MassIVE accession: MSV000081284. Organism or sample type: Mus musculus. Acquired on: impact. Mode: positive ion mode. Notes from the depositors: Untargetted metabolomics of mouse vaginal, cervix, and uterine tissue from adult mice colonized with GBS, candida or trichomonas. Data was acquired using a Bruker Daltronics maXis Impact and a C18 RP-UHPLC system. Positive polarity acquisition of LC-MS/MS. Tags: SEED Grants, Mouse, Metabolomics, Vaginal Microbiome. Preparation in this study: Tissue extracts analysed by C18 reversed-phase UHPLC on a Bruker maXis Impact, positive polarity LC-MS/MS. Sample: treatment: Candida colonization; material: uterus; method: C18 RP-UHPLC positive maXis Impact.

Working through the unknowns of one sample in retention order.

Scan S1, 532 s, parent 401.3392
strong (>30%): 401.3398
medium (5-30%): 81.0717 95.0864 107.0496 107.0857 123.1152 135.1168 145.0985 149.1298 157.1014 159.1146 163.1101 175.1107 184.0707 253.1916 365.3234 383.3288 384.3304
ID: The ion is C27H45O2+. This scan alone may not settle the call.

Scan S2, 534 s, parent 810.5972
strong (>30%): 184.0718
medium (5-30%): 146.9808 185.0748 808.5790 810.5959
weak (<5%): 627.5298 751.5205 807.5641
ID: The ion is C46H85NO8P+. This scan alone may not settle the call.

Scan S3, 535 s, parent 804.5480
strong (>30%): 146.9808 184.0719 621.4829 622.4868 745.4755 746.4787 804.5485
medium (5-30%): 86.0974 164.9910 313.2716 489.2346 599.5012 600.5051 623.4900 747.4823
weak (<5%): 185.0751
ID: A weak lead: PC 36:4, C44H80NO8P, [M+Na]+.
Peak assignments: 86.0974 = C5H12N+; 146.9808 = C2H5NaO4P+; 745.4755 = C41H71NaO8P+ (C3H9N lost); 804.5485 = C44H80NNaO8P+ precursor

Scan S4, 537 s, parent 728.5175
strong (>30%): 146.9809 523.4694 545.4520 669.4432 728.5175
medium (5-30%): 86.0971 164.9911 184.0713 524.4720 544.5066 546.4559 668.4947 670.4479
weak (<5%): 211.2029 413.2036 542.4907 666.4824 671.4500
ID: Ion C38H76NNaO8P+, likely [M+Na]+ of C38H76NO8P; structure open. Class: Glycerophospholipids.
Peak assignments: 86.0971 = C5H12N+; 146.9809 = C2H5NaO4P+; 545.4520 = C33H62NaO4+ (C5H14NO4P lost); 669.4432 = C35H67NaO8P+ (C3H9N lost); 728.5175 = C38H76NNaO8P+ precursor

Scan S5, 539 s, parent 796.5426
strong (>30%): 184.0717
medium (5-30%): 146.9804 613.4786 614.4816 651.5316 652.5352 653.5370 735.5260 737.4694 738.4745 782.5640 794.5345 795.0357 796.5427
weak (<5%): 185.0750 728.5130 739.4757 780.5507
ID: Tentative composition C42H80NNaO9P+. This ion alone may not settle the call.
Peak assignments: 146.9804 = C3HNO6+•; 737.4694 = C39H71NaO9P+ (C3H9N lost); 796.5427 = C42H80NNaO9P+ precursor

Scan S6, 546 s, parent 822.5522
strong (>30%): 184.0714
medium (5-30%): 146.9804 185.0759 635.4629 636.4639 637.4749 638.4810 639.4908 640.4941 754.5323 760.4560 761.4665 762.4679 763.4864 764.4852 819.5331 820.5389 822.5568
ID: Tentative composition C44H80NNaO9P+. Class: Glycerophospholipids. What was isolated is the M+2 isotope of that ion.

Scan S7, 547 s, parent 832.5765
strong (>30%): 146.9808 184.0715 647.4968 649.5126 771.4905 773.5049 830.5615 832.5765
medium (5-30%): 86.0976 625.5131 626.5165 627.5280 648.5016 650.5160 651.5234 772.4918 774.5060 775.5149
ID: A weak lead: PC 38:5, C46H82NO8P, [M+Na]+. What was isolated is the M+2 isotope of that ion.

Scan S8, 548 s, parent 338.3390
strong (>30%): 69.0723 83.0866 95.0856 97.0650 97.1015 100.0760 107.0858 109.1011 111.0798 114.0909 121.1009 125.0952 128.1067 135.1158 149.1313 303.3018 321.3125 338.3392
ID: Losses from the precursor: NH3 to 321.3125, H2O + NH3 to 303.3018. Low-mass fragments fit 121.1009 C9H13+, 109.1011 C8H13+, 107.0858 C8H11+, 100.0760 C5H10NO+, 97.1015 C7H13+, 97.0650 C6H9O+, 95.0856 C7H11+, 83.0866 C6H11+.

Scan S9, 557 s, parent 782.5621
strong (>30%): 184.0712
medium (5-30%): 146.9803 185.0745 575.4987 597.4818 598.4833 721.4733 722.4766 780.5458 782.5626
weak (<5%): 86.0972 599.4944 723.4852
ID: Tentative composition C42H82NNaO8P+. This scan alone may not settle the call.

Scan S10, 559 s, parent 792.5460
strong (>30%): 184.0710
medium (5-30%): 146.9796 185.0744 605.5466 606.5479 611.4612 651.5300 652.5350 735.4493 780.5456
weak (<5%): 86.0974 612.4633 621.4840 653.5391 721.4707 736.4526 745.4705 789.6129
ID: Tentative composition C43H80NNaO8P+. This scan alone may not settle the call.
Peak assignments: 605.5466 = C37H74NaO4+ (C6H6NO4P lost); 651.5300 = C41H72NaO4+ (C2H8NO4P lost)

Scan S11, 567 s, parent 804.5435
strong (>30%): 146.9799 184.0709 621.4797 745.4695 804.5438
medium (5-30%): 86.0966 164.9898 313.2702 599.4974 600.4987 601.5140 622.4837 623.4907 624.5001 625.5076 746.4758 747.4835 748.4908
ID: Losses from the precursor: C3H9N to 745.4695. Low-mass fragments fit 86.0966 C5H12N+.

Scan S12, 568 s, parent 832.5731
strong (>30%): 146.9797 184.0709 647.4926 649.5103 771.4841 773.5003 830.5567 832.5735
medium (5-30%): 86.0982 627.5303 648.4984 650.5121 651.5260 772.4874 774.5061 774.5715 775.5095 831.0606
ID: Tentative composition C46H82NNaO8P+. What was isolated is the M+2 isotope of that ion.

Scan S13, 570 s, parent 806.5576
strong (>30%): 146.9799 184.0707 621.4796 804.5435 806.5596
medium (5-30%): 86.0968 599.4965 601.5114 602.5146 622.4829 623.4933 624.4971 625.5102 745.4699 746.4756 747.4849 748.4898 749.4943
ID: Losses from the precursor: C3H9N to 747.4849. Low-mass fragments fit 86.0968 C5H12N+.

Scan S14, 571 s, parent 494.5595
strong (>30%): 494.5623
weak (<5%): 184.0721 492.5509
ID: Reads as inorganic or metal-containing ion. This scan alone may not settle the call.

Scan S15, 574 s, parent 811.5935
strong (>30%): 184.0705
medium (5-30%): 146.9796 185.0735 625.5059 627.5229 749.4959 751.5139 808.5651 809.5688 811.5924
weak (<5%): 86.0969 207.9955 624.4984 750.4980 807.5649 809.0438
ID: Tentative composition C45H84N2O8P+. This ion alone may not settle the call.
